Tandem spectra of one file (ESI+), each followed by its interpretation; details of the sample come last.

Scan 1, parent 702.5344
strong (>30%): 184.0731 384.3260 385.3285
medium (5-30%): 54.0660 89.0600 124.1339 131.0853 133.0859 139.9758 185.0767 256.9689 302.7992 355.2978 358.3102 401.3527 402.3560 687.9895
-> No confident match or formula. The spectrum may be mixed. tR 9.9 min. Collision energy 30.

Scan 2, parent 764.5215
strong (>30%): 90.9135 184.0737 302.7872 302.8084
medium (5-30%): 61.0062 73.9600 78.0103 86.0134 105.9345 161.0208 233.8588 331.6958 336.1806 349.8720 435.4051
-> Best ion formula, uncertain: C43H75NO8P+. Some main peaks are unassigned, so the spectrum may be mixed. tR 9.9 min. Collision energy 30.

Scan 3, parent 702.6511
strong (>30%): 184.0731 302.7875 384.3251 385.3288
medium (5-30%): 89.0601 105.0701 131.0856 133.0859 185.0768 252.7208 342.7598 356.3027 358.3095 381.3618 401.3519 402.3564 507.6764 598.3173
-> No annotation. The spectrum may be mixed. tR 9.9 min. Collision energy 30.

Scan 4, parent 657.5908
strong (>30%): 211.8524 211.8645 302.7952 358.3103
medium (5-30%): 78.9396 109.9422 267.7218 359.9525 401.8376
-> Likely inorganic or metal-containing ion. tR 9.9 min. Collision energy 30.

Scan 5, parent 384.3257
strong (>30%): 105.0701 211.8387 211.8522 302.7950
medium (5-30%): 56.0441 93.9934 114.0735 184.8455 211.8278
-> Composition C26H42NO+; not identified further. May be an in-source fragment. Some main peaks are unassigned, so the spectrum may be mixed. tR 9.9 min. Collision energy 30.

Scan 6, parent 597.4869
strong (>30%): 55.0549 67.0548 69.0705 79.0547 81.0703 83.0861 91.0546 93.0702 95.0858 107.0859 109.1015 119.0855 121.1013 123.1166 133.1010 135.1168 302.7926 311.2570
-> Not annotated. tR 9.9 min. Collision energy 30.

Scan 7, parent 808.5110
strong (>30%): 184.0731 [C5H15NO4P+]
medium (5-30%): 185.0764 302.7965 704.2923
weak (<5%): 186.0771 351.8622
-> Tentatively the lipid PS 38:6 (C44H74NO10P, [M+H]+). This scan alone may not settle the call. The spectrum may be mixed. tR 9.9 min. Collision energy 30.

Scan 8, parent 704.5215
strong (>30%): 184.0731 [C5H15NO4P+]
-> C38H75NO8P+; most likely C38H74NO8P as [M+H]+. No structure assigned. Class: Glycerophospholipids. tR 9.9 min. Collision energy 30.

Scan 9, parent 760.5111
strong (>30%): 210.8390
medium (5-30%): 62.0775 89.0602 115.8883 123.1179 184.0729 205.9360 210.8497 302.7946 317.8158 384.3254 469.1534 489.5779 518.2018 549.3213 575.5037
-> Best ion formula, uncertain: C40H75NO10P+. Some main peaks are unassigned, so the spectrum may be mixed. The spectrum may be mixed. tR 9.9 min. Collision energy 30.

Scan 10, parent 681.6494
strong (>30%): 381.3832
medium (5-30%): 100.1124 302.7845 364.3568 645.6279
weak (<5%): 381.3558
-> Composition C42H85N2O4+; not identified further. tR 9.9 min. Collision energy 30.

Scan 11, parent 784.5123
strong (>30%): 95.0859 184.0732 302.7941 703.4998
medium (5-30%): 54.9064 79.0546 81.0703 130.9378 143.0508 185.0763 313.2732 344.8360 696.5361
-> Composition C42H75NO10P+; not identified further. This scan alone may not settle the call. tR 9.9 min. Collision energy 30.

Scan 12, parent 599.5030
strong (>30%): 57.0705 [C4H9+] 67.0548 [C5H7+] 69.0704 [C5H9+] 71.0860 [C5H11+] 81.0704 [C6H9+] 83.0858 [C6H11+] 85.1016 [C6H13+] 91.0547 [C7H7+] 95.0859 [C7H11+] 97.9213 109.1014 [C8H13+] 119.0856 [C9H11+] 133.1012 [C10H13+] 302.7871 313.2726 339.2881 467.2099
medium (5-30%): 175.9890
-> Best ion formula, uncertain: C39H67O4+. tR 9.9 min. Collision energy 30.

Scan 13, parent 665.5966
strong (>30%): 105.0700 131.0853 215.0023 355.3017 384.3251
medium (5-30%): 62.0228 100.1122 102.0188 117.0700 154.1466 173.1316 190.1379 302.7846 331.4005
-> Unassigned. tR 9.9 min. Collision energy 30.

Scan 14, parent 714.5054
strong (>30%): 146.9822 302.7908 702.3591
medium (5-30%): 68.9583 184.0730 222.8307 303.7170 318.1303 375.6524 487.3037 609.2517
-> Composition C37H74NNaO8P+; not identified further. This ion alone may not settle the call. Some main peaks are unassigned, so the spectrum may be mixed. tR 9.9 min. Collision energy 30.

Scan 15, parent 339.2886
strong (>30%): 97.1015 [C7H13+] 302.7950 339.2892 [C21H39O3+ (precursor)]
medium (5-30%): 52.9900 55.0549 [C4H7+] 57.0343 [C3H5O+] 57.0705 [C4H9+] 69.0705 [C5H9+] 81.0703 [C6H9+] 83.0861 [C6H11+] 95.0860 [C7H11+] 109.1014 [C8H13+] 111.1169 [C8H15+] 120.9766 135.1167 [C10H15+] 149.1324 [C11H17+] 220.9841
-> Composition C21H39O3+; not identified further. Class: Glycerolipids. tR 9.9 min. Collision energy 30.

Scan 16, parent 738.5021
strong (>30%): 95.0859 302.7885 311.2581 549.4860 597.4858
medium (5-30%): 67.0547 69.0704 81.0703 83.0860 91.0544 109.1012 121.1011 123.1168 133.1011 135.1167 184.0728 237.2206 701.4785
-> Mass differences fit C2H8NO4P to 597.4858. tR 9.9 min. Collision energy 30.

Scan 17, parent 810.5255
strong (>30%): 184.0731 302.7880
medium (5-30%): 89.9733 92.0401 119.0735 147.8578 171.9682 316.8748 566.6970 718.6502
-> Composition C44H77NO10P+; not identified further. This scan alone may not settle the call. Some main peaks are unassigned, so the spectrum may be mixed. tR 10.0 min. Collision energy 30.

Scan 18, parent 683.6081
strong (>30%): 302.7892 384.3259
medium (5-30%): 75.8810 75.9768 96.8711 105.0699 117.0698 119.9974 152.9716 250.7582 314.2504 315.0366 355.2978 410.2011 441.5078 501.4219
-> No confident match or formula. tR 10.0 min. Collision energy 30.

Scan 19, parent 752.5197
strong (>30%): 86.0969 [C5H12N+] 146.9816 [C2H5NaO4P+] 184.0735 302.8004
medium (5-30%): 59.0500 [C3H7O+] 74.0449 133.0131 [C4H5O5+] 171.9350 261.9701 276.0442 294.9543 302.7791 431.6728 547.4702 [C33H64NaO4+] 569.4524 703.5646
-> C40H76NNaO8P+; most likely C40H76NO8P as [M+Na]+. No structure assigned. Class: Glycerophospholipids. This scan alone may not settle the call. tR 10.0 min. Collision energy 30.

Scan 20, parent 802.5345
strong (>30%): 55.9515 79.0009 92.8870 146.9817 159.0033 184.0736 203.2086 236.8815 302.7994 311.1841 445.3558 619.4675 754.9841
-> Composition C44H78NNaO8P+; not identified further. This ion alone may not settle the call. Some main peaks are unassigned, so the spectrum may be mixed. tR 10.0 min. Collision energy 30.

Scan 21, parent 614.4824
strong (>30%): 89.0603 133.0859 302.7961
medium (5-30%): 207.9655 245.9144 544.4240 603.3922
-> Best ion formula, uncertain: C31H68NO10+. tR 10.0 min. Collision energy 30.

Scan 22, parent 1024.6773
strong (>30%): 264.2682 [C18H34N+]
medium (5-30%): 83.0570 102.9252 252.2685 [C17H34N+] 282.2788 [C18H36NO+] 302.7814 302.8015 614.6758 698.4354 [C33H64NO14+] 701.0565 771.6862 [C50H91O5+] 875.2657
-> C52H98NO18+; most likely C52H97NO18 as [M+H]+. No structure assigned. Class: Sphingolipids. This scan alone may not settle the call. tR 10.0 min. Collision energy 30.
Possible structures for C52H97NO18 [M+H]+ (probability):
  26% CCCCCCCCCCCCCC=CC(O)C(COC1OC(CO)C(OC2OC(CO)C(OC3OC(CO)C(O)C(O)C3O)C(O)C2O)C(O)C1O)NC(=O)CCCCCCCCCCCCCCC
  8% iGb3Cer d18:1/16:0, CCCCCCCCCCCCCC=CC(O)C(COC1OC(CO)C(OC2OC(CO)C(O)C(OC3OC(CO)C(O)C(O)C3O)C2O)C(O)C1O)NC(=O)CCCCCCCCCCCCCCC
  4% CCCCCCCCCCCCCC=CC(O)C(COC1OC(COC2OC(COC3OC(CO)C(O)C(O)C3O)C(O)C(O)C2O)C(O)C(O)C1O)NC(=O)CCCCCCCCCCCCCCC
  62% not listed

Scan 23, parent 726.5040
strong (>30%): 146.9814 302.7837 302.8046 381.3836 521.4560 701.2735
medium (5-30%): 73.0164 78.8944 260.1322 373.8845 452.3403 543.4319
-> Composition C38H74NNaO8P+; not identified further. This ion alone may not settle the call. Some main peaks are unassigned, so the spectrum may be mixed. tR 10.0 min. Collision energy 30.

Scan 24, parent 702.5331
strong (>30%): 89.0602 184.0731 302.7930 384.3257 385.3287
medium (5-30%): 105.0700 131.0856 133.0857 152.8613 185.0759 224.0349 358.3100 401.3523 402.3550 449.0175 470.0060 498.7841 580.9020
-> No confident match or formula. The spectrum may be mixed. tR 10.0 min. Collision energy 30.

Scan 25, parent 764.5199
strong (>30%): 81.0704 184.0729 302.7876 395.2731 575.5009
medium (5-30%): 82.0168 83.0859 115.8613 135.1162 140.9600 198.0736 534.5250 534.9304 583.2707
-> Best ion formula, uncertain: C43H75NO8P+. This scan alone may not settle the call. tR 10.0 min. Collision energy 30.

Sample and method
MS platform: Thermo Q Exactive HF-X Orbitrap
Run type: pooled QC
Method: data-dependent MS2, positive mode
Sample metadata: chromatography: Reversed phase; Thermo Accucore C30 (150 x 2.1mm,2.6um); material: Hep3B Cells
Study: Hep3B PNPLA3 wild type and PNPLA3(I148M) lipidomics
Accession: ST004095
